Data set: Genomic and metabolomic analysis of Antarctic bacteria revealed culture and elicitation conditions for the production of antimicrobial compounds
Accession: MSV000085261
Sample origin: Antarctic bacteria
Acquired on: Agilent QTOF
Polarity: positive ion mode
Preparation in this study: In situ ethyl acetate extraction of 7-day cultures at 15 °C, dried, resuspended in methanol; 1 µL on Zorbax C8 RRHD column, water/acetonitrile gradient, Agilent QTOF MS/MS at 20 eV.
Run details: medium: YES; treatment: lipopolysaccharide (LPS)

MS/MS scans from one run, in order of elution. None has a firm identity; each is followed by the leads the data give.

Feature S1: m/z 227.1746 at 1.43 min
over 60%: 55.0521 56.0495 [C3H6N+] 57.0575 58.0296 [C2H4NO+] 77.0367 [C6H5+] | 25 to 60%: 54.0339 [C3H4N+] 55.0278 [C2H3N2+] 89.0417 | 5 to 25%: 51.0220 [C4H3+] 72.0442 [C3H6NO+] 93.0403 | up to 5%: 69.0701 [C5H9+]
-> Ion C12H23N2O2+, likely [M+H]+ of C12H22N2O2; structure open. A better scan would help confirm this.
Possible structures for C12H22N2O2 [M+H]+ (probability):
- 1-N,2-N-bis(prop-2-enoxy)cyclohexane-1,2-diamine, C=CCONC1CCCCC1NOCC=C (0.31)
- 1-(2-aminoethylamino)-2-cyclooct-2-yn-1-yloxyethanol, NCCNC(O)COC1C#CCCCCC1 (0.03)
- other (0.66)

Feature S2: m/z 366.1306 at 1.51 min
over 60%: 59.0489 [C3H7O+] 145.0694 | 25 to 60%: 70.0668 77.0379 [C6H5+] 91.0545 [C7H7+] 215.0575 228.0720 235.1421 275.0636 337.0925 | 5 to 25%: 93.0336 [C6H5O+] 115.0499 127.0516 196.0859 197.0720 207.0868 226.0610 304.1152
-> Likely n-feruloyl-3-methoxytyramine, COc1cc(C=CC(=O)NCCc2ccc(O)c(OC)c2)ccc1O or a close isomer (C19H21NO5, [M+Na]+). Likely class: Cinnamic acids and derivatives. This ion alone may not settle the call.

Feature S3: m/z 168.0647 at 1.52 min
over 60%: 53.0378 [C4H5+] 55.0548 [C4H7+] | 25 to 60%: 50.0176 63.0218 [C5H3+] 77.0372 [C6H5+ (loss of C2H5NO3)] | 5 to 25%: 51.0215 [C4H3+] 54.0343 [C3H4N+] 56.0124 [C2H2NO+] 61.0069 64.0181 [C4H2N+] 67.0533 [C5H7+] 68.0126 [C3H2NO+] 68.9965 [C3HO2+ (loss of C5H9NO)] 72.0438 [C3H6NO+ (loss of C5H4O2)] 74.0160 75.0224 78.0344 [C5H4N+ (loss of C3H6O3)] 90.0407
-> Tentative composition C8H10NO3+.

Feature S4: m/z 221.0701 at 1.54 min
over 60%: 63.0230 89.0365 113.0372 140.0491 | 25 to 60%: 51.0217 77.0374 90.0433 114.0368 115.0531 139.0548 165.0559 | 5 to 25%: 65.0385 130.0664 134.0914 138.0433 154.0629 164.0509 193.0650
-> Ion C14H9N2O+, likely [M+H]+ of C14H8N2O; structure open.

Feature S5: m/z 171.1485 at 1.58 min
over 60%: 51.0224 [C4H3+] 63.0224 [C5H3+] | 25 to 60%: 50.0136 52.0297 128.0611 129.0647 | 5 to 25%: 56.9411 65.0336 67.0277 [C3H3N2+] 68.9928 69.0446 [C3H5N2+] 77.0368 [C6H5+ (loss of C3H14N2O)] 84.9557 117.0556
-> Ion C9H19N2O+, likely [M+H]+ of C9H18N2O; structure open. A better scan would help confirm this.

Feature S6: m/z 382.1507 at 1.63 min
over 60%: 134.0455 | 25 to 60%: 55.0418 69.0708 [C5H9+] 73.0286 [C3H5O2+] 107.0335 165.0213 182.0451 | 5 to 25%: 55.0170 [C3H3O+] 67.0271 85.0258 95.0314 108.0421 116.0504 [C8H6N+] 130.0654 [C9H8N+] 140.0490 145.0777 [C6H13N2S+] 165.0625 169.0724 [C6H9N4O2+]
-> [M+H]+ of C16H23N5O4S; best candidate, uncertain: CSc1nc(NCC=C(C)C)c2ncn(C3OC(CO)C(O)C3O)c2n1. Likely class: Purine nucleosides. A better scan would help confirm this.
Possible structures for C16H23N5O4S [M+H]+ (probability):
- CSc1nc(NCC=C(C)C)c2ncn(C3OC(CO)C(O)C3O)c2n1 (0.58)
- other (0.42)

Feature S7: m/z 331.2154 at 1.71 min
over 60%: 158.0953 [C11H12N+] 299.1518 | 25 to 60%: 157.0876 171.1026 285.1353 | 5 to 25%: 91.0542 [C7H7+] 117.0552 143.0714 144.0802 [C10H10N+] 156.0804 [C11H10N+] 159.0980 184.1100 [C13H14N+] 208.1084 243.0998 256.1169 258.1237 284.1298 300.1577
-> [M]+ of C23H27N2; best candidate, uncertain: CN1C(=CC2=[N+](C)c3ccccc3C2(C)C)C(C)(C)c2ccccc21.
Possible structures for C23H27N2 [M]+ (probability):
- CN1C(=CC2=[N+](C)c3ccccc3C2(C)C)C(C)(C)c2ccccc21 (0.59)
- other (0.41)

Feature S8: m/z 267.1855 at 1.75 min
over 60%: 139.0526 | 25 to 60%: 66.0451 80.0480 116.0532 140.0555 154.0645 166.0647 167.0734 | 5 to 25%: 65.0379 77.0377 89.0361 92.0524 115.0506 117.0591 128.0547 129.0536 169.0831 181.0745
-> Reads as calcium adduct ion (CaC14H29NO+).

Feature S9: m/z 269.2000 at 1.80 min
over 60%: 80.0489 [C5H6N+] | 25 to 60%: 107.0603 [C6H7N2+] | 5 to 25%: 51.0223 [C4H3+] 53.0375 [C4H5+] 63.0230 [C5H3+] 65.0377 [C5H5+] 66.0455 77.0378 [C6H5+ phenyl] 91.0404 108.0631 116.0576 118.0508 118.0600 128.0591 141.0707 [C11H9+] 167.0718 183.0909 [C12H11N2+ (loss of C6H14)] 184.0948
-> Likely 6PPD, CC(C)CC(C)Nc1ccc(Nc2ccccc2)cc1 (C18H24N2, [M+H]+). Likely class: Organonitrogen compounds.
Possible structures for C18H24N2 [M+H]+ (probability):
- 6PPD, CC(C)CC(C)Nc1ccc(Nc2ccccc2)cc1 (0.87)
- 4-N-hexan-2-yl-1-N-phenylbenzene-1,4-diamine, CCCCC(C)Nc1ccc(Nc2ccccc2)cc1 (0.04)
- other (0.09)

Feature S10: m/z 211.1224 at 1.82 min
over 60%: 51.0220 [C4H3+] 77.0383 [C6H5+] | 25 to 60%: 65.0377 [C5H5+] 91.0544 [C7H7+] 92.0533 113.0384 [C9H5+ (loss of C5H10N2)] 115.0528 [C9H7+ (loss of C5H8N2)] 128.0621 139.0527 [C11H7+ (loss of C3H8N2)] 140.0478 [C10H6N+ (loss of C4H9N)] 166.0642 [C12H8N+ (loss of C2H7N)] | 5 to 25%: 52.0180 [C3H2N+] 63.0219 [C5H3+] 66.0471 78.0413 114.0555 167.0731 168.0716
-> Ion C14H15N2+, likely [M+H]+ of C14H14N2; structure open. A better scan would help confirm this.
Possible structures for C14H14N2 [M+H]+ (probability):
- N,N-diphenylaziridin-1-amine, c1ccc(N(c2ccccc2)N2CC2)cc1 (0.06)
- 2-ethenyl-1,1-diphenylhydrazine, C=CNN(c1ccccc1)c1ccccc1 (0.04)
- other (0.90)

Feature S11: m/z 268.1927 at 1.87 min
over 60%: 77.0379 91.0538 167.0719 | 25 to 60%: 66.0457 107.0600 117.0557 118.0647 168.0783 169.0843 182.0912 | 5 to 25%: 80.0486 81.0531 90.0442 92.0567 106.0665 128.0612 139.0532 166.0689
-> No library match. No confident formula.

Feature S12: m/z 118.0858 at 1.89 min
over 60%: 50.0149 58.0661 [C3H8N+ (loss of C2H4O2)] | 25 to 60%: 62.9264 64.0272 | 5 to 25%: 56.0504 [C3H6N+ (loss of C2H6O2)] 62.0153 67.0278 71.9283
-> Tentative composition C5H12NO2+.

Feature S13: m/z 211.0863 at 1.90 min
over 60%: 115.0537 [C9H7+ (loss of C4H4N2O)] | 25 to 60%: 63.0221 [C5H3+] 65.0386 [C5H5+] 89.0370 [C7H5+] 113.0386 [C9H5+ (loss of C4H6N2O)] 140.0490 [C10H6N+ (loss of C3H5NO)] | 5 to 25%: 51.0221 [C4H3+] 75.0210 87.0107 88.0304 90.0436 114.0356 114.0485 116.0543 117.0539 138.0409 141.0543 168.0677
-> Ion C13H11N2O+, likely [M+H]+ of C13H10N2O; structure open.

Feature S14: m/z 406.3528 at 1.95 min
over 60%: 70.0642 [C4H8N+] | 25 to 60%: 57.0703 [C4H9+] 72.0803 [C4H10N+] | 5 to 25%: 55.0539 [C4H7+] 58.0655 [C3H8N+] 59.0389 60.0434 [C2H6NO+] 69.0702 [C5H9+] 71.0693 71.0821 86.0952 [C5H12N+] 88.0753 [C4H10NO+] 131.0678 210.1007 | up to 5%: 85.0845
-> Tentative composition C22H48NO5+.
Possible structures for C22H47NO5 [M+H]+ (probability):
- CCCCCCCCCCCCN(CCO)CCOCCOCCOCCO (0.32)
- other (0.68)

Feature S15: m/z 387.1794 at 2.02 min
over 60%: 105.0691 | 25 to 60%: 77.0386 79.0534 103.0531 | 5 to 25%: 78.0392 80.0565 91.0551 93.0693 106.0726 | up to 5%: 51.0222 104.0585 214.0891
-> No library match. Tentative formulas, best first: C23H23N4O2+ 0.30. By mass alone: 77.0386 C6H5+.
